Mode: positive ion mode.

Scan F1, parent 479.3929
221.115 / 9
177.112 / 7
149.059 / 5 = C9H9O2+
133.086 / 39
97.101 / 5 = C7H13+
89.060 / 100
85.101 / 15 = C6H13+
73.065 / 5 = C4H9O+
71.086 / 27 = C5H11+
57.070 / 25 = C4H9+
Call: [M+H]+ of C26H54O7; a weak lead is 3,6,9,12,15,18-Hexaoxadotriacontan-1-ol, CCCCCCCCCCCCCCOCCOCCOCCOCCOCCOCCO or something close to it. Class: Organooxygen compounds. Retention 6.4 min.
Possible structures for C26H54O7 [M+H]+ (probability): 3,6,9,12,15,18-Hexaoxadotriacontan-1-ol, CCCCCCCCCCCCCCOCCOCCOCCOCCOCCOCCO 0.66; not listed 0.34

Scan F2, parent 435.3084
435.305 / 29 = C24H44NaO5+ precursor
417.335 / 14
319.224 / 8 = C18H32NaO3+ (C6H12O2 lost)
239.149 / 10
177.112 / 7
133.086 / 42
89.060 / 100
85.101 / 21 = C6H13+
71.086 / 30 = C5H11+
57.070 / 28 = C4H9+
Call: Tentative composition C24H44NaO5+. Retention 6.4 min.
Possible structures for C24H44O5 [M+Na]+ (probability): CCCCCC=CCC=CCCCCCCCC(=O)OCCOCCOCCO 0.26; not listed 0.74

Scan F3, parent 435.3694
417.336 / 11
239.148 / 6
177.112 / 7
133.086 / 38
89.060 / 100
85.101 / 18 = C6H13+
83.086 / 5 = C6H11+
73.065 / 5 = C4H9O+
71.086 / 25 = C5H11+
57.070 / 25 = C4H9+
Call: [M+H]+ of C24H50O6; a weak lead is CCCCCCCCCCCCCCOCCOCCOCCOCCOCCO or something close to it. Class: Organooxygen compounds. Retention 6.4 min.
Possible structures for C24H50O6 [M+H]+ (probability): CCCCCCCCCCCCCCOCCOCCOCCOCCOCCO 0.53; not listed 0.47

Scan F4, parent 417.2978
417.297 / 100 = C24H42NaO4+ precursor
399.326 / 10
381.315 / 8
109.101 / 8 = C8H13+
107.086 / 10 = C8H11+
95.086 / 16 = C7H11+
83.086 / 10 = C6H11+
81.070 / 12 = C6H9+
71.086 / 8 = C5H11+
57.070 / 10 = C4H9+
Call: Tentative composition C24H42NaO4+. This ion alone may not settle the call. Retention 6.5 min.

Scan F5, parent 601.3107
601.311 / 100 = C28H51NaO10P+ precursor
545.248 / 10 = C24H43NaO10P+ (C4H8 lost)
527.238 / 19 = C24H41NaO9P+ (C4H10O lost)
499.243 / 24 = C23H41NaO8P+ (C5H10O2 lost)
315.097 / 84 = C12H21NaO6P+
259.034 / 56 = C8H13NaO6P+
213.029 / 14 = C7H11NaO4P+
179.068 / 52 = C8H12NaO3+
177.029 / 14 = C4H11NaO4P+
59.050 / 9 = C3H7O+
Call: C28H51NaO10P+; most likely C28H51O10P as [M+Na]+. No structure assigned. Retention 6.5 min.

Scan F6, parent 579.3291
319.058 / 20
262.995 / 100 = C8H8O8P+
244.985 / 21 = C8H6O7P+
237.052 / 16 = C8H14O6P+
235.000 / 56 = C7H8O7P+
219.005 / 17 = C7H8O6P+
216.990 / 11 = C7H6O6P+
180.990 / 98 = C4H6O6P+
162.979 / 19 = C4H4O5P+
152.995 / 19 = C3H6O5P+
Call: Tentative composition C28H52O10P+. Retention 6.5 min.

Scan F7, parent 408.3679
391.342 / 27 = C22H47O5+ (NH3 lost)
195.123 / 27 = C8H19O5+
177.112 / 9
151.097 / 8 = C6H15O4+
133.086 / 43
107.070 / 8 = C4H11O3+
89.060 / 100
85.101 / 19 = C6H13+
71.086 / 29 = C5H11+
57.070 / 23 = C4H9+
Call: [M+NH4]+ of C22H46O5; a weak lead is 2-[2-[2-(2-tetradecoxyethoxy)ethoxy]ethoxy]ethanol, CCCCCCCCCCCCCCOCCOCCOCCOCCO or something close to it. Class: Organooxygen compounds. Retention 6.5 min.
Possible structures for C22H46O5 [M+NH4]+ (probability): 2-[2-[2-(2-tetradecoxyethoxy)ethoxy]ethoxy]ethanol, CCCCCCCCCCCCCCOCCOCCOCCOCCO 0.69; not listed 0.31

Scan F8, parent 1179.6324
601.311 / 100
545.249 / 6
527.241 / 10
499.242 / 11
471.176 / 6
315.097 / 42 = C12H21NaO6P+
259.034 / 29 = C8H13NaO6P+
213.029 / 5 = C7H11NaO4P+
179.068 / 24 = C8H12NaO3+
177.029 / 8 = C4H11NaO4P+
Call: C56H102NaO20P2+; most likely C28H51O10P as [2M+Na]+. No structure assigned. This ion alone may not settle the call. Retention 6.5 min.

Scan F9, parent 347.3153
151.097 / 28 = C6H15O4+ (C14H28 lost)
133.086 / 16
107.070 / 6 = C4H11O3+
103.075 / 2
97.101 / 3
89.060 / 100
85.101 / 18 = C6H13+
71.086 / 29 = C5H11+
69.070 / 3
57.070 / 31 = C4H9+
Call: Likely 2-[2-(2-tetradecoxyethoxy)ethoxy]ethanol, CCCCCCCCCCCCCCOCCOCCOCCO or a close isomer (C20H42O4, [M+H]+). Class: Organooxygen compounds. Retention 6.5 min.
Possible structures for C20H42O4 [M+H]+ (probability): 2-[2-(2-tetradecoxyethoxy)ethoxy]ethanol, CCCCCCCCCCCCCCOCCOCCOCCO 0.71; not listed 0.29

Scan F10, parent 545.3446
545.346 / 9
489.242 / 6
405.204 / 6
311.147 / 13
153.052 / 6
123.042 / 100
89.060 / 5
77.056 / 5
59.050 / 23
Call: Formula candidates: C30H50NaO7+ (77% of fragment height). If right, neutral C30H50O7, [M+Na]+. Assuming C30H50NaO7+: fragment formulas: 311.147 C14H24NaO6+, 153.052 C6H10NaO3+, 123.042 C5H8NaO2+, 59.050 C3H7O+. Retention 6.5 min.

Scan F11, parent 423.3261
423.324 / 100 = C29H43O2+ precursor
285.185 / 20 = C19H25O2+ (C10H18 lost)
180.990 / 61
162.979 / 15
152.995 / 12
121.101 / 15 = C9H13+
109.101 / 17 = C8H13+
95.086 / 28 = C7H11+
81.070 / 13 = C6H9+
69.070 / 13 = C5H9+
Call: The ion is C29H43O2+. This ion alone may not settle the call. Retention 6.5 min.

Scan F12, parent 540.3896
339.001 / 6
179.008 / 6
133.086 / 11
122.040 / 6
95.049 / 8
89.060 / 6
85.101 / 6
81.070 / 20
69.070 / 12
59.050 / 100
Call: Formula candidates: C30H54NO7+ (70% of fragment height). If right, neutral C30H53NO7, [M+H]+. Assuming C30H54NO7+: peaks explained: 95.049 C6H7O+, 85.101 C6H13+, 81.070 C6H9+, 69.070 C5H9+, 59.050 C3H7O+. Retention 6.6 min.

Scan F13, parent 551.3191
551.319 / 100 = C28H48NaO9+ precursor
477.245 / 10 = C24H38NaO8+ (C4H10O lost)
449.251 / 17 = C23H38NaO7+ (C5H10O2 lost)
400.684 / 4
75.043 / 3
57.070 / 4 = C4H9+
Call: C28H48NaO9+; most likely C28H48O9 as [M+Na]+. No structure assigned. This ion alone may not settle the call. Retention 6.6 min.

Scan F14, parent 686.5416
177.112 / 12 = C8H17O4+
133.086 / 48 = C6H13O3+
117.091 / 8 = C6H13O2+
89.060 / 100 = C4H9O2+
87.044 / 7 = C4H7O2+
85.101 / 20 = C6H13+
83.086 / 6 = C6H11+
73.065 / 8 = C4H9O+
71.086 / 27 = C5H11+
57.070 / 24 = C4H9+
Call: [M+NH4]+ of C35H72O11; a weak lead is CCCCCCCCCCCCCCCOCCOCCOCCOCCOCCOCCOCCOCCOCCOCCO or something close to it. Class: Organooxygen compounds. Retention 6.6 min.
Possible structures for C35H72O11 [M+NH4]+ (probability): CCCCCCCCCCCCCCCOCCOCCOCCOCCOCCOCCOCCOCCOCCOCCO 0.40; not listed 0.60

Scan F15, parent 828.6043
653.369 / 3
309.279 / 100 = C20H37O2+
231.765 / 3
184.074 / 4
133.086 / 15 = C6H13O3+
95.086 / 3
89.060 / 24 = C4H9O2+
87.044 / 3
83.085 / 3
69.070 / 3
Call: [M+NH4]+ of C42H82O14; a weak lead is CCCCCCCCC=CCCCCCCCC(=O)OCCOCCOCCOCCOCCOCCOCCOCCOCCOCCOCCOCCO or something close to it. Retention 6.7 min.
Possible structures for C42H82O14 [M+NH4]+ (probability): CCCCCCCCC=CCCCCCCCC(=O)OCCOCCOCCOCCOCCOCCOCCOCCOCCOCCOCCOCCO 0.66; not listed 0.34

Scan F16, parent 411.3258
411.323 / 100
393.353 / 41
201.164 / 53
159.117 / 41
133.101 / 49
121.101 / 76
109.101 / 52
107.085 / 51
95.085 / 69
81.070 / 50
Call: Formula candidates: C28H43O2+ (95% of fragment height). Assuming C28H43O2+: fragment formulas: 201.164 C15H21+, 159.117 C12H15+, 133.101 C10H13+, 121.101 C9H13+, 109.101 C8H13+, 107.085 C8H11+, 95.085 C7H11+, 81.070 C6H9+. Retention 6.7 min.

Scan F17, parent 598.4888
177.112 / 12
133.086 / 51
117.091 / 7 = C6H13O2+
97.101 / 7 = C7H13+
89.060 / 100
87.044 / 6 = C4H7O2+
85.101 / 17 = C6H13+
73.065 / 9 = C4H9O+
71.086 / 26 = C5H11+
57.070 / 17 = C4H9+
Call: [M+NH4]+ of C31H64O9; a weak lead is CCCCCCCCCCCCCCCOCCOCCOCCOCCOCCOCCOCCOCCO or something close to it. Class: Organooxygen compounds. Retention 6.7 min.
Possible structures for C31H64O9 [M+NH4]+ (probability): CCCCCCCCCCCCCCCOCCOCCOCCOCCOCCOCCOCCOCCO 0.64; not listed 0.36

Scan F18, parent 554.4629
537.434 / 5 = C29H61O8+ (NH3 lost)
327.202 / 7 = C14H31O8+
177.112 / 10
133.086 / 48
97.101 / 6 = C7H13+
89.060 / 100
85.101 / 16 = C6H13+
73.065 / 6 = C4H9O+
71.086 / 27 = C5H11+
57.070 / 22 = C4H9+
Call: [M+NH4]+ of C29H60O8; a weak lead is CCCCCCCCCCCCCCCOCCOCCOCCOCCOCCOCCOCCO or something close to it. Class: Organooxygen compounds. Retention 6.7 min.
Possible structures for C29H60O8 [M+NH4]+ (probability): CCCCCCCCCCCCCCCOCCOCCOCCOCCOCCOCCOCCO 0.65; not listed 0.35

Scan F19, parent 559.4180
559.418 / 100 = C29H60NaO8+ precursor
388.771 / 6
210.158 / 6
127.112 / 8 = C8H15O+
109.101 / 11 = C8H13+
89.060 / 25
71.050 / 5 = C4H7O+
57.070 / 8 = C4H9+
Call: [M+Na]+ of C29H60O8; a weak lead is CCCCCCCCCCCCCCCOCCOCCOCCOCCOCCOCCOCCO or something close to it. Class: Organooxygen compounds. This ion alone may not settle the call. Retention 6.7 min.

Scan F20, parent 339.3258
135.117 / 51 = C10H15+
121.101 / 46 = C9H13+
97.101 / 51 = C7H13+
95.085 / 52 = C7H11+
85.101 / 54 = C6H13+
83.086 / 51 = C6H11+
81.070 / 47 = C6H9+
71.086 / 82 = C5H11+
69.070 / 58 = C5H9+
57.070 / 100 = C4H9+
Call: [M+H-H2O]+ of C22H44O3; a weak lead is 8-hydroxydocosanoic acid, CCCCCCCCCCCCCCC(O)CCCCCCC(=O)O or something close to it. Class: Fatty Acyls. Retention 6.7 min.

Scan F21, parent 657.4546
657.455 / 100 = C34H66NaO10+ precursor
117.091 / 15 = C6H13O2+
115.075 / 4 = C6H11O2+
102.068 / 3
59.050 / 47 = C3H7O+
57.034 / 5 = C3H5O+
Call: C34H66NaO10+; most likely C34H66O10 as [M+Na]+. No structure assigned. Class: Fatty Acyls. This ion alone may not settle the call. Retention 6.7 min.

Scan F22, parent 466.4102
449.383 / 15 = C25H53O6+ (NH3 lost)
239.149 / 15 = C10H23O6+
177.112 / 7
133.086 / 47
97.101 / 5 = C7H13+
89.060 / 100
85.101 / 17 = C6H13+
83.086 / 4 = C6H11+
71.086 / 22 = C5H11+
57.070 / 20 = C4H9+
Call: [M+NH4]+ of C25H52O6; a weak lead is CCCCCCCCCCCCCCCOCCOCCOCCOCCOCCO or something close to it. Class: Organooxygen compounds. Retention 6.7 min.
Possible structures for C25H52O6 [M+NH4]+ (probability): CCCCCCCCCCCCCCCOCCOCCOCCOCCOCCO 0.55; not listed 0.45

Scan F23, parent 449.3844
431.352 / 6
239.149 / 6 = C10H23O6+
177.112 / 8
133.086 / 47
89.060 / 100
85.101 / 22 = C6H13+
83.086 / 5 = C6H11+
71.086 / 31 = C5H11+
69.070 / 5 = C5H9+
57.070 / 27 = C4H9+
Call: [M+H]+ of C25H52O6; a weak lead is CCCCCCCCCCCCCCCOCCOCCOCCOCCOCCO or something close to it. Class: Organooxygen compounds. Retention 6.7 min.
Possible structures for C25H52O6 [M+H]+ (probability): CCCCCCCCCCCCCCCOCCOCCOCCOCCOCCO 0.62; not listed 0.38

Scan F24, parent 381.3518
381.352 / 100 = C28H45+ precursor
213.164 / 15 = C16H21+ (C12H24 lost)
173.133 / 16 = C13H17+
159.117 / 40 = C12H15+
145.101 / 19 = C11H13+
133.101 / 18 = C10H13+
109.101 / 17 = C8H13+
105.070 / 28 = C8H9+
95.086 / 24 = C7H11+
81.070 / 18 = C6H9+
Call: Tentative composition C28H45+. Retention 6.7 min.

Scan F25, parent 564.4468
309.279 / 100 = C20H37O2+
309.243 / 6 = C19H33O3+
267.156 / 7
251.126 / 7
208.138 / 22
208.103 / 6
207.135 / 40
207.099 / 8
133.086 / 6
89.060 / 10
Call: [M+NH4]+ of C30H58O8; a weak lead is CCCCCCCCC=CCCCCCCCC(=O)OCCOCCOCCOCCOCCOCCO or something close to it. Retention 6.8 min.
Possible structures for C30H58O8 [M+NH4]+ (probability): CCCCCCCCC=CCCCCCCCC(=O)OCCOCCOCCOCCOCCOCCO 0.61; not listed 0.39

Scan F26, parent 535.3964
535.399 / 100 = C30H56NaO6+ precursor
401.227 / 6
335.220 / 24 = C18H32NaO4+
235.131 / 6 = C12H20NaO3+
195.099 / 13 = C9H16NaO3+
169.921 / 7
89.060 / 5
79.966 / 6
Call: C30H56NaO6+; most likely C30H56O6 as [M+Na]+. No structure assigned. Retention 6.8 min.

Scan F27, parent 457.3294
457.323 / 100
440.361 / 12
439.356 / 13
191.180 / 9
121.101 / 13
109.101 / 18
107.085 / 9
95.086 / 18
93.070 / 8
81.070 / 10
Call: By mass alone: 121.101 C9H13+, 109.101 C8H13+, 107.085 C8H11+, 95.086 C7H11+, 93.070 C7H9+, 81.070 C6H9+. Formula candidates: C29H45O4+ (76% of fragment height). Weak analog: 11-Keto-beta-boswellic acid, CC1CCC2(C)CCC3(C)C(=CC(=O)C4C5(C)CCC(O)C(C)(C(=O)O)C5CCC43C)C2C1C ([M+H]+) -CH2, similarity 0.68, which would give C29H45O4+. Retention 6.8 min.

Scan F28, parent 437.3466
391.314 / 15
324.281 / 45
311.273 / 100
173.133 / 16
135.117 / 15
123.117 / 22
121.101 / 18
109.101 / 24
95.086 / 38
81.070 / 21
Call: By mass alone: 173.133 C13H17+, 135.117 C10H15+, 123.117 C9H15+, 121.101 C9H13+, 109.101 C8H13+, 95.086 C7H11+, 81.070 C6H9+. Retention 6.8 min.

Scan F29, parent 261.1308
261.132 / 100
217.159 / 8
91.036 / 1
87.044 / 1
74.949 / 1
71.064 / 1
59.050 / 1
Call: Tentative composition C10H22NaO6+. This ion alone may not settle the call. Retention 6.8 min.

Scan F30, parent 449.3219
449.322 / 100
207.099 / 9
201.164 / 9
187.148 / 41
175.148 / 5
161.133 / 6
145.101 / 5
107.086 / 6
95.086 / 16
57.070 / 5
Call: By mass alone: 161.133 C12H17+, 145.101 C11H13+, 107.086 C8H11+, 95.086 C7H11+, 57.070 C4H9+. Formula candidates: C22H45N2O7+ (74% of fragment height). Retention 6.9 min.

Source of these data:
Sample origin: Homo sapiens
Instrument: Q Exactive
Method: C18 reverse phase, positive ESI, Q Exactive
Treatment: bacteriophage therapy with antibiotics
Material: skin swab
Clinical group: Staphylococcus aureus device infection
Extract: ethanol-water (1:1)
Time: day 6
Data set: Bacteriophage
